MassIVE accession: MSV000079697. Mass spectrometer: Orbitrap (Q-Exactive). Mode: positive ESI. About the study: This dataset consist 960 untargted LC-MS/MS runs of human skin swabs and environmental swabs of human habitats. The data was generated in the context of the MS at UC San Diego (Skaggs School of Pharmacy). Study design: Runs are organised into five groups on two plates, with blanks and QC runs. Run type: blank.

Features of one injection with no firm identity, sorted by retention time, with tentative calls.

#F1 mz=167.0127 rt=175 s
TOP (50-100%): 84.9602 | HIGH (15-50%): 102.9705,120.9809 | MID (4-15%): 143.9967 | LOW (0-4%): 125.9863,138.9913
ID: Reads as inorganic or metal-containing ion.

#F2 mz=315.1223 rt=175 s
TOP (50-100%): 149.0595 [C9H9O2+] | HIGH (15-50%): 105.0337 [C7H5O+] | MID (4-15%): 150.0630 | LOW (0-4%): 268.9141,293.0787
ID: Likely Diethylene glycol dibenzoate, O=C(OCCOCCOC(=O)c1ccccc1)c1ccccc1 or a close isomer (C18H18O5, [M+H]+).
Candidates for C18H18O5 [M+H]+, with the chance of each: Diethylene glycol dibenzoate, O=C(OCCOCCOC(=O)c1ccccc1)c1ccccc1 0.42; other 0.58

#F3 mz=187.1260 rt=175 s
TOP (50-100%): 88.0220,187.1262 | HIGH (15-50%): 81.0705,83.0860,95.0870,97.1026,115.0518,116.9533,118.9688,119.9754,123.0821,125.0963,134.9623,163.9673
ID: Best ion formula, uncertain: C9H19N2S+. The call may need more than this one scan. Some main peaks are unassigned, so the spectrum may be mixed.

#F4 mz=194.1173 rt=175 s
TOP (50-100%): 194.1173 [precursor] | HIGH (15-50%): 89.0601,135.0440 [C8H7O2+ loss of C3H9N] | MID (4-15%): 113.9638,131.9742,133.0859,136.0472,149.9615,163.0388,172.9774 | LOW (0-4%): 107.0507,109.9589,131.9525,138.0677
ID: Best ion formula, uncertain: C11H16NO2+.
Candidates for C11H16NO2 [M]+, with the chance of each: (4-carboxyphenyl)methyl-trimethylazanium, C[N+](C)(C)Cc1ccc(C(=O)O)cc1 0.12; other 0.88

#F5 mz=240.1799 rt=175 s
TOP (50-100%): 89.0602 [C4H9O2+],195.1225 [C8H19O5+ loss of C2H7N] | HIGH (15-50%): 133.0876,148.9790,176.9594 | MID (4-15%): 90.9779,116.1083,121.1023 [C9H13+],159.9703,165.0923,177.9811,181.0516,196.1289,223.1364
ID: Likely formula C10H22O5 ([M+NH4]+, ion C10H26NO5+). Class: Organooxygen compounds. A better scan would help confirm this.
Candidates for C10H22O5 [M+NH4]+, with the chance of each: 3,6,9,12-Tetraoxatetradecan-1-ol, CCOCCOCCOCCOCCO 0.35; other 0.65

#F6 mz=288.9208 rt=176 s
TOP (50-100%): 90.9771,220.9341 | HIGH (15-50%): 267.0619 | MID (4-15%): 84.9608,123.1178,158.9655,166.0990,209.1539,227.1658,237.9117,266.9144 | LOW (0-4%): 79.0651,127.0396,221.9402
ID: Reads as inorganic or metal-containing ion.

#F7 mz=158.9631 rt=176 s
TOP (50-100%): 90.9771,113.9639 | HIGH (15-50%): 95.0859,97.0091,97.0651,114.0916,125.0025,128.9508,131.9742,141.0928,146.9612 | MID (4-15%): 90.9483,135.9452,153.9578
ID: Reads as inorganic or metal-containing ion.

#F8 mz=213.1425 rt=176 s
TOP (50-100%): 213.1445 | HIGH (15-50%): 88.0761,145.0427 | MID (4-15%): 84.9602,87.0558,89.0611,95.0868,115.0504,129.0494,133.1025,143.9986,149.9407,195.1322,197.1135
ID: Mass differences fit H2O to 195.1322. No formula scored well. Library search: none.

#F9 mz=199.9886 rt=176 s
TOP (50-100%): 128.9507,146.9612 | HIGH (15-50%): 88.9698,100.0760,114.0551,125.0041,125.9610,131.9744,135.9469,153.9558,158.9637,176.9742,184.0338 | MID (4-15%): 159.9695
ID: Reads as inorganic or metal-containing ion.

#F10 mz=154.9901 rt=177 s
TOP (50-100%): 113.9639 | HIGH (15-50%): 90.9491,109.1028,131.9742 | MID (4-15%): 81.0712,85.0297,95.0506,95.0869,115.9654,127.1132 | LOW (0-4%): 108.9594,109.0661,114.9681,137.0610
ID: Reads as iron adduct ion (FeC4H7N2O+).

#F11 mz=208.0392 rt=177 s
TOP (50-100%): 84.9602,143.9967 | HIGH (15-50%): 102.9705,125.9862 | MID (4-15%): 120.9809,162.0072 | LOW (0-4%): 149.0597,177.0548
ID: Reads as calcium adduct ion (CaC7H10N3O2+).

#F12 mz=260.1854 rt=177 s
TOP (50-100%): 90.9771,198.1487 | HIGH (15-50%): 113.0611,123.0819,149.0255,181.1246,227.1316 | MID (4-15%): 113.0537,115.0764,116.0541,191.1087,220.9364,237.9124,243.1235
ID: Best ion formula, uncertain: C13H26NO4+. Some main peaks are unassigned, so the spectrum may be mixed.

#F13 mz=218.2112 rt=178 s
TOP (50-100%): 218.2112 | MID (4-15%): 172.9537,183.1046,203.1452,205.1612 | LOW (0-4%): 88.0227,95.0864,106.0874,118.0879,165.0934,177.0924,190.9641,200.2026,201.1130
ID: Composition C12H28NO2+; not identified further.

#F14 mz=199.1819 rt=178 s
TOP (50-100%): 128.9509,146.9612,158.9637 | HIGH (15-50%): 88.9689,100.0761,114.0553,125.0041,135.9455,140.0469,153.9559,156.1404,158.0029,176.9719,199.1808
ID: By mass alone: 100.0761 C5H10NO+. No formula scored well. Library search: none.

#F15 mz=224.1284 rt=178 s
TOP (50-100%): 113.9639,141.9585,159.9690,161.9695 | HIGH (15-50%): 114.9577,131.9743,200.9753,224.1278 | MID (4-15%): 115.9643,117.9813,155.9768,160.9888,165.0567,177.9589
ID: Best ion formula, uncertain: C12H18NO3+. A better scan would help confirm this. Some main peaks are unassigned, so the spectrum may be mixed.
